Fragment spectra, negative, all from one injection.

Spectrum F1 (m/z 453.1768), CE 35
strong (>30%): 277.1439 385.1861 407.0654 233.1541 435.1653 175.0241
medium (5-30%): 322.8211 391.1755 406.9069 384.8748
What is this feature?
Best ion formula, uncertain: C22H29O10-. Estimated probability 0.88.
Fragment ions: m/z 175.0241 C6H7O6- | m/z 233.1541 C15H21O2- | m/z 277.1439 C16H21O4- (C6H8O6 lost) | m/z 391.1755 C21H27O7- (CH2O3 lost) | m/z 435.1653 C22H27O9- (H2O lost)

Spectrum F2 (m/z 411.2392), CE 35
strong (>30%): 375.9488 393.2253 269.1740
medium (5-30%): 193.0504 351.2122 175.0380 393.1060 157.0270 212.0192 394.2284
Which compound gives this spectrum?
Best ion formula, uncertain: C22H35O7-. Some main peaks are unassigned, so the spectrum may be mixed.

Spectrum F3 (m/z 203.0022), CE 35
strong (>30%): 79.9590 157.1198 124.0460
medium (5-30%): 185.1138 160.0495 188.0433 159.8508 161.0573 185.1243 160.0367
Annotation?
Likely formula C7H8O5S ([M-H]-, ion C7H7O5S-). Some main peaks are unassigned, so the spectrum may be mixed.
